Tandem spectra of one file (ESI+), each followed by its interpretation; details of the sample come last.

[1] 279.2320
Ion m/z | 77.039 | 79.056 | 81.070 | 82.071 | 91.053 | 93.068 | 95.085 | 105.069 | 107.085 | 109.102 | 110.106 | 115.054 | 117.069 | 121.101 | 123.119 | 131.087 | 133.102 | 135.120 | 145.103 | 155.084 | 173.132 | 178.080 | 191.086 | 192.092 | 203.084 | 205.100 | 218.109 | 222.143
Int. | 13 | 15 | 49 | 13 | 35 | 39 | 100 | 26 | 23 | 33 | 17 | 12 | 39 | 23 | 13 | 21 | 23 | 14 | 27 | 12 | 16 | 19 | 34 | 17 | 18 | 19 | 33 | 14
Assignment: The ion is C18H31O2+. A better scan would help confirm this. Eluted at 396 s.

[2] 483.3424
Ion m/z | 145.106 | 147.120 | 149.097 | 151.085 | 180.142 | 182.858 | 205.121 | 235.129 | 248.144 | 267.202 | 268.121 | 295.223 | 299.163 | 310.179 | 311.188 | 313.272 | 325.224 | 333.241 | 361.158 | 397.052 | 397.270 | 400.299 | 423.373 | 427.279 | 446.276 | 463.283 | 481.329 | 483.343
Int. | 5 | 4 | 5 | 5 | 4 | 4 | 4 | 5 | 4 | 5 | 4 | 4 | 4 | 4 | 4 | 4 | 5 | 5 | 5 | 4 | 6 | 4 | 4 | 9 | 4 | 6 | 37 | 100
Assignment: Tentative composition C29H48NaO4+. A better scan would help confirm this. Eluted at 398 s.

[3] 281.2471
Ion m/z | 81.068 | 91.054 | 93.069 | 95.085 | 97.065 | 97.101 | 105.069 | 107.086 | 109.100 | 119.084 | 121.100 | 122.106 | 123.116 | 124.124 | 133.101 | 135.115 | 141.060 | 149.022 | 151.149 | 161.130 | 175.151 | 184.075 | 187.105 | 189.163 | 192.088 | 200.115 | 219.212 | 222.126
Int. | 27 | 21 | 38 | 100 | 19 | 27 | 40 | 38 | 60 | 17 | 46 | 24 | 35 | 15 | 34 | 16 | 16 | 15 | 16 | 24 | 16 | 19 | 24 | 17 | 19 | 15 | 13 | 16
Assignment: The ion is C18H33O2+. Eluted at 401 s.

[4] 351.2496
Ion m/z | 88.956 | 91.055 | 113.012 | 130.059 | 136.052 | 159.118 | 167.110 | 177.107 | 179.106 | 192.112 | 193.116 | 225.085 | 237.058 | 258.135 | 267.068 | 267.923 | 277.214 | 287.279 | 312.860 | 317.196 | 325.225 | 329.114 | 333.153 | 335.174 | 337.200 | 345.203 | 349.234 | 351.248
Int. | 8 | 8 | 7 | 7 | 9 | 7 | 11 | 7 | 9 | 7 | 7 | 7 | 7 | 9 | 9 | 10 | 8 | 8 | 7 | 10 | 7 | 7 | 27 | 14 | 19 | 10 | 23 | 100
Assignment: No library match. No confident formula. Eluted at 401 s.

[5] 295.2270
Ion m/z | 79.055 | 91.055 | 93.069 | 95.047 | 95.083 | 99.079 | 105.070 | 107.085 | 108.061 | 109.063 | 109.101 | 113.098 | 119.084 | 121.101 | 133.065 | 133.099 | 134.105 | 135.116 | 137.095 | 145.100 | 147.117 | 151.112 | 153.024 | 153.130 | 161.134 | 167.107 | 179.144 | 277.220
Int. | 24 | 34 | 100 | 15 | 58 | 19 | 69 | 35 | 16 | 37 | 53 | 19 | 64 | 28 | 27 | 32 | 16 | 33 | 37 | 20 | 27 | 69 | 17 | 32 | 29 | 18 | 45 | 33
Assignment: The ion is C18H31O3+. Eluted at 405 s.

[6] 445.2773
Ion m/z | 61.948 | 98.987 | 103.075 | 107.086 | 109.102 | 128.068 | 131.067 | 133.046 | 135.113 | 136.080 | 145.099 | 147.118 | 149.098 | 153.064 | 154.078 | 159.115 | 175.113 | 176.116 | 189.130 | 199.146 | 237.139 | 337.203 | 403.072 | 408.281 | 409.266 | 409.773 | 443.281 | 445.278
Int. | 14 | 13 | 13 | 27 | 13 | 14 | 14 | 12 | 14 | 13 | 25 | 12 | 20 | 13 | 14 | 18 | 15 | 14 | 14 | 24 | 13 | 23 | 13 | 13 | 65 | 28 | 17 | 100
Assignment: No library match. No confident formula. By mass alone: 107.086 C8H11+. Eluted at 407 s.

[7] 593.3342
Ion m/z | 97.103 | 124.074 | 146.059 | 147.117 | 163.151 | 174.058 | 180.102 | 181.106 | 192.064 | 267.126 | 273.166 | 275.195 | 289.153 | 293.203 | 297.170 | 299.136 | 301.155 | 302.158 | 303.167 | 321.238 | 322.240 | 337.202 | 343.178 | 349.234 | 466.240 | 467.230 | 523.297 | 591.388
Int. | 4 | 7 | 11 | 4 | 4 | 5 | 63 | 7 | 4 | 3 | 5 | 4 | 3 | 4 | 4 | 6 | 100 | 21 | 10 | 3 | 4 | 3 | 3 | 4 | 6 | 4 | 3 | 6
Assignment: Tentatively Urobilinogen, CCC1=C(C)C(Cc2[nH]c(Cc3[nH]c(CC4NC(=O)C(C)=C4CC)c(C)c3CCC(=O)O)c(CCC(=O)O)c2C)NC1=O (C33H44N4O6, [M+H]+). Likely class: Tetrapyrroles and derivatives. A better scan would help confirm this. Confidence 0.54. Eluted at 408 s.
Candidates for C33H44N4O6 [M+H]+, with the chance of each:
Urobilinogen, CCC1=C(C)C(Cc2[nH]c(Cc3[nH]c(CC4NC(=O)C(C)=C4CC)c(C)c3CCC(=O)O)c(CCC(=O)O)c2C)NC1=O: 54%
other: 46%
Peak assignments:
146.059: C9H8NO+
147.117: C11H15+
180.102: C10H14NO2+
301.155: C17H21N2O3+

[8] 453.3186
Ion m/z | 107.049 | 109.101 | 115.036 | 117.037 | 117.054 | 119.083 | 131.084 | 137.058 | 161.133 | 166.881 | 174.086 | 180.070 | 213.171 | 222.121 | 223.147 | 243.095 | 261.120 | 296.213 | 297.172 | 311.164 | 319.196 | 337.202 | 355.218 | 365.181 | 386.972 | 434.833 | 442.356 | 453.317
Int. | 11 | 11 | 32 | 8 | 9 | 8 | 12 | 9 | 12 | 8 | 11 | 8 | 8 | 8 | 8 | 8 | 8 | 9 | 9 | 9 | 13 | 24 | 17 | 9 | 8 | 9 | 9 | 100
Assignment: Tentative composition C24H46NaO6+. This spectrum alone may not be enough to confirm it. Eluted at 411 s.

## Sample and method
Source: Mus musculus
Acquired on: maXis
Study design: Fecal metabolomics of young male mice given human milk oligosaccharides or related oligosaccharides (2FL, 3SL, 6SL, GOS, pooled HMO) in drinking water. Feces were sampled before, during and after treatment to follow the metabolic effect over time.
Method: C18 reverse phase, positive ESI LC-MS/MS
Material: feces
Time: day of treatment: d3
Treatment: 6SL in drinking water
Treatment stage: Treatment
